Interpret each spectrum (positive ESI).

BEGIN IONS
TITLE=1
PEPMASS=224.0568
86.094 5
120.082 8
124.035 5
132.078 7
133.074 5
137.057 8
140.064 7
141.959 6
144.047 5
149.014 5
149.074 6
157.993 5
159.981 5
162.056 100 C9H8NO2+ loss of CH2O3
163.039 5 C9H7O3+ loss of CH3NO2
163.061 13
163.087 5
164.080 7
177.011 5
177.166 5
178.083 16
178.137 6
185.205 7
196.074 5
203.844 5
206.046 21
214.091 5
224.060 10
END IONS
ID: Ion C10H10NO5+, likely [M+H]+ of C10H9NO5; structure open. A better scan would help confirm this. Confidence 0.89. Retention time: 1.1 min.
Structure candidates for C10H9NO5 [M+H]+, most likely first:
2,3-dihydro-3,5-dihydroxy-2-oxo-3-indoleacetic acid, O=C(O)CC1(O)C(=O)Nc2ccc(O)cc21: 0.32
3-(2-carboxyethanimidoyl)-2-hydroxybenzoic acid, N=C(CC(=O)O)c1cccc(C(=O)O)c1O: 0.03
not listed: 0.65

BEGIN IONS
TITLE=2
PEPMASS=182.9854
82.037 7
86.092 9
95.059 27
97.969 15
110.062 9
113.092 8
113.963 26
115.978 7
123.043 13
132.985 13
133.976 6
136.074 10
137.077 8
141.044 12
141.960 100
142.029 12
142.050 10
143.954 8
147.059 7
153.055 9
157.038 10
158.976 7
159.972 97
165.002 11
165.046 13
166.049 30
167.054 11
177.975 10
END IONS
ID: Reads as inorganic or metal-containing ion. A better scan would help confirm this. Confidence 0.78. Retention time: 1.1 min.

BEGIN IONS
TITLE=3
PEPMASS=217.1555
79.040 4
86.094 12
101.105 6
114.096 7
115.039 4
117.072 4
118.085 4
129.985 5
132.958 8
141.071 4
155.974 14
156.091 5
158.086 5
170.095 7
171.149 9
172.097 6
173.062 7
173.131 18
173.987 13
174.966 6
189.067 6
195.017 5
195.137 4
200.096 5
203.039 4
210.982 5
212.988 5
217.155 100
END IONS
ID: Composition C10H21N2O3+; not identified further. A better scan would help confirm this. Retention time: 1.2 min.

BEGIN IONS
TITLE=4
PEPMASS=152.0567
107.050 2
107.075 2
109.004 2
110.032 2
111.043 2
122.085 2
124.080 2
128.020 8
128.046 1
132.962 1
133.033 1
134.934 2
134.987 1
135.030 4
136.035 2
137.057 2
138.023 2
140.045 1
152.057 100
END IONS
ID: Ion formula probably C5H6N5O+. A better scan would help confirm this. Retention time: 1.4 min.

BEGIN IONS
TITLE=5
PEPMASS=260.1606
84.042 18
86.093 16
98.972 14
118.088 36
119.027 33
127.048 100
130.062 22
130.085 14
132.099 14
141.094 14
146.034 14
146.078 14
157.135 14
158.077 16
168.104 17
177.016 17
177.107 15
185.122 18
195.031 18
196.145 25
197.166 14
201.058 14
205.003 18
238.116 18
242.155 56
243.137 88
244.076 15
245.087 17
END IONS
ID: Composition C11H22N3O4+; not identified further. A better scan would help confirm this. Some main peaks are unassigned, so the spectrum may be mixed. Retention time: 1.3 min.

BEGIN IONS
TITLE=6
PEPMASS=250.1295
86.049 5
99.042 5
117.056 5
126.055 31 C6H8NO2+
127.047 5
130.085 6
136.062 69
137.046 100 C7H7NO2+•
138.058 6
144.066 21 C6H10NO3+
161.075 8
162.004 5
163.922 7
168.075 7
176.025 5
186.049 8
186.075 44 C8H12NO4+ loss of C2H8O2
189.066 5
204.028 5
204.088 71
204.120 5
229.068 9
229.155 7
232.109 7
233.087 5
234.120 6
240.058 5
250.127 13 C10H20NO6+ (precursor)
END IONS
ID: [M+H]+ of C10H19NO6; best candidate, uncertain: CCOC1OC(CO)C(O)C(O)C1NC(C)=O. Likely class: Organooxygen compounds. A better scan would help confirm this. Confidence 0.61. Retention time: 1.3 min.
Structure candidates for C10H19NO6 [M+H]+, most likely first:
CCOC1OC(CO)C(O)C(O)C1NC(C)=O: 0.61
COC1OC(CO)C(O)C(OC)C1NC(C)=O: 0.03
not listed: 0.36

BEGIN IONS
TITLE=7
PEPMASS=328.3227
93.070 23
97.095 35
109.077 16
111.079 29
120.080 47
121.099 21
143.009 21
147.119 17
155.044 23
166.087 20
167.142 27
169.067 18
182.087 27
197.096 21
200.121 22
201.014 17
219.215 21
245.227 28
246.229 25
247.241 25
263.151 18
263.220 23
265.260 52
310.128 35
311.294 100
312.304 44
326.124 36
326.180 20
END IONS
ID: Composition C20H42NO2+; not identified further. Some main peaks are unassigned, so the spectrum may be mixed. Retention time: 1.1 min.

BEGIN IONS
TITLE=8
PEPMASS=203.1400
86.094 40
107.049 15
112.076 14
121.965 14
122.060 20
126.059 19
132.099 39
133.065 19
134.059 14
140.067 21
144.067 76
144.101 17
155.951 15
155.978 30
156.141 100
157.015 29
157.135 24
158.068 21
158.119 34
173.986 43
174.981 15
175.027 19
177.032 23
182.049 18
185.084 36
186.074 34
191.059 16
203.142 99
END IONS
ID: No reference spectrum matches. No formula scored well. Precursor loses C3H9NO2 to 112.076. Low-mass fragments fit 112.076 C6H10NO+. Retention time: 1.1 min.

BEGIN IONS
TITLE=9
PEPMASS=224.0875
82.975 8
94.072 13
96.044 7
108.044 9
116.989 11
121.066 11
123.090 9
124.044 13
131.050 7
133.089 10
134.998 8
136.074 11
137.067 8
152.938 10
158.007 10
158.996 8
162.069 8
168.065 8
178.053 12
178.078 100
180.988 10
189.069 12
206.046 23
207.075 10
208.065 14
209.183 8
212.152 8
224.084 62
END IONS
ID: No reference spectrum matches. No formula scored well. Low-mass fragments fit 96.044 C5H6NO+. Retention time: 1.4 min.

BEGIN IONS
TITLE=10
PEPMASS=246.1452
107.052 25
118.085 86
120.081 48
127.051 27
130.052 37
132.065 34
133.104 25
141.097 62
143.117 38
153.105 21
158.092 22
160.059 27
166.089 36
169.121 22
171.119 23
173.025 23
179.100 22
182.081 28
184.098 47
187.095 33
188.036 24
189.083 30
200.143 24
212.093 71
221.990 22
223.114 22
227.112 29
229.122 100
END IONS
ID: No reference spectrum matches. No formula scored well. Low-mass fragments fit 158.092 C6H12N3O2+, 132.065 C5H10NO3+, 120.081 C8H10N+. Often a marker: 120.081 (phenylalanine immonium); isomers are possible. Retention time: 1.3 min.

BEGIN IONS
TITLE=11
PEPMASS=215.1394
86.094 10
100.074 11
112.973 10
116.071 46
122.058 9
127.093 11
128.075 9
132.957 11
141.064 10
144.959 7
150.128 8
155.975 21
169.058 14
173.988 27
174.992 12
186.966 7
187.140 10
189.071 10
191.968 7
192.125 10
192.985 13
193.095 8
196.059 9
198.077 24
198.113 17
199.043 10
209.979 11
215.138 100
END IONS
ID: Ion formula probably C10H19N2O3+. Retention time: 1.3 min.

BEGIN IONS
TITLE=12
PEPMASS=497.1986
120.081 17 C8H10N+
126.055 34 C6H8NO2+
136.063 27 C7H8N2O+•
137.040 13
138.055 100 C7H8NO2+
166.087 10 C9H12NO2+
168.065 28 C8H10NO3+
186.076 32 C8H12NO4+
204.087 90 C8H14NO5+
205.084 16
222.102 17
227.096 8
232.126 9
242.105 9
246.036 8
253.083 10
273.110 13
276.087 12
276.111 23
283.093 9
294.122 13
321.082 9 C12H17O10+
371.051 9
479.191 42
480.195 13
494.214 28
495.162 11
497.200 13 C19H33N2O13+ (precursor)
END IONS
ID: Ion C19H33N2O13+, likely [M+H]+ of C19H32N2O13; structure open. Confidence 0.89. Retention time: 1.1 min.
Structure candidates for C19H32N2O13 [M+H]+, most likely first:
beta-MurNAc-(1->4)-GlcpNAc, CC(=O)NC1C(O)OC(CO)C(OC2OC(CO)C(O)C(OC(C)C(=O)O)C2NC(C)=O)C1O: 0.31
(NAG)(NAM)-None, CC(=O)NC1C(OC2C(CO)OC(O)C(NC(C)=O)C2OC(C)C(=O)O)OC(CO)C(O)C1O: 0.22
not listed: 0.47

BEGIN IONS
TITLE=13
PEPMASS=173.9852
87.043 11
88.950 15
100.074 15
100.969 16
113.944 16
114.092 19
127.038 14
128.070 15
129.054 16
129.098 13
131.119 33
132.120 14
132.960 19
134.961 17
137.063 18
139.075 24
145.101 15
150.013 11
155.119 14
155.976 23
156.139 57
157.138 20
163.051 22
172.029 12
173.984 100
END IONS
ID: Ion formula probably C5H4NO4S+. A better scan would help confirm this. Retention time: 1.4 min.

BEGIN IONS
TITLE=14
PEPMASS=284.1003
79.051 3
86.066 3
109.099 3
123.046 3
123.115 3
132.080 2
135.032 6
136.049 4
136.072 2
139.108 3
142.090 2
152.057 100 C5H6N5O+
153.040 6 C5H5N4O2+
153.060 7
153.129 3
166.087 3
182.083 3
199.175 5
219.215 5
237.218 8
239.021 6
257.249 20
258.248 4
265.079 2
265.252 3
275.267 4
282.085 3
282.184 3
END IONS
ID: Ion C10H14N5O5+, likely [M+H]+ of C10H13N5O5; structure open. A better scan would help confirm this. Confidence 0.86. Retention time: 1.1 min.

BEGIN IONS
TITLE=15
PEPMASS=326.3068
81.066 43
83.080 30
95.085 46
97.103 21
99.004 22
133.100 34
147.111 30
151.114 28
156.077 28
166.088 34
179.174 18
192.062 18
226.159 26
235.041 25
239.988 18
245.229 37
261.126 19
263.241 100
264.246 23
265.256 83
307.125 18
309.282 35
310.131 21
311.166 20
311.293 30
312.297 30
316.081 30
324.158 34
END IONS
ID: Composition C20H40NO2+; not identified further. Some main peaks are unassigned, so the spectrum may be mixed. Retention time: 1.1 min.

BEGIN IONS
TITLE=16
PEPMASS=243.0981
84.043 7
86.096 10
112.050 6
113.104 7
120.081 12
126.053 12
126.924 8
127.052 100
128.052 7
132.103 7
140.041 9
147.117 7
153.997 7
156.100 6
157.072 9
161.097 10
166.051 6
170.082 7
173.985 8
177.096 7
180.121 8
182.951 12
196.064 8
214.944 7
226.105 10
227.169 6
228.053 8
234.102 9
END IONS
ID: Ion formula probably C10H15N2O5+. A better scan would help confirm this. Some main peaks are unassigned, so the spectrum may be mixed. Retention time: 1.1 min.

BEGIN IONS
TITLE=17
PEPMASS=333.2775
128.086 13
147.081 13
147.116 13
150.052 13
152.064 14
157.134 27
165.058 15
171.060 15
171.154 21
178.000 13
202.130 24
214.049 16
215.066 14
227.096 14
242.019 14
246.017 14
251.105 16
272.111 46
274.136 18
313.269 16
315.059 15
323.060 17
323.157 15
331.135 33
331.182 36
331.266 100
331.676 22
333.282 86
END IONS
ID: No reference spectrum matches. No formula scored well. Precursor loses HF to 313.269. Low-mass fragments fit 147.116 C11H15+. Retention time: 1.4 min.

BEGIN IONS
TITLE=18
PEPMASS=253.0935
117.055 4 C5H9O3+
119.034 3
120.079 2
136.039 2
136.062 42 C7H8N2O+•
137.045 100 C5H5N4O+
138.047 4
139.050 2
END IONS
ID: [M+H]+ of C10H12N4O4; best candidate, uncertain: Deoxyinosine, O=c1[nH]cnc2c1ncn2C1CC(O)C(CO)O1. Confidence 0.60. Retention time: 1.3 min.
Structure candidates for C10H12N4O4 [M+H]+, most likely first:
Deoxyinosine, O=c1[nH]cnc2c1ncn2C1CC(O)C(CO)O1: 0.60
not listed: 0.40

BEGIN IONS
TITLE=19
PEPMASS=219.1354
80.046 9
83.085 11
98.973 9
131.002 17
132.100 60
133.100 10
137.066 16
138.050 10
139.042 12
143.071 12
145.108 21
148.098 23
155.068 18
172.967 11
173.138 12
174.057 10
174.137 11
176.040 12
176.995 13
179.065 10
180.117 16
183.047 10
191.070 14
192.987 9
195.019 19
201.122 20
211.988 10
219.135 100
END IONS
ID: Composition C9H19N2O4+; not identified further. A better scan would help confirm this. Retention time: 1.3 min.

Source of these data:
Species: Mus musculus
Instrument: maXis
Strain: C57Bl/6
Time: 6 months
Treatment: normal chow diet
Material: feces
Antibiotics: none
Genotype: Iga knockout
Extract: ethanol-water (9:1)
Method: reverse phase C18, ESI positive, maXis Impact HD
Health: no IgA
Project: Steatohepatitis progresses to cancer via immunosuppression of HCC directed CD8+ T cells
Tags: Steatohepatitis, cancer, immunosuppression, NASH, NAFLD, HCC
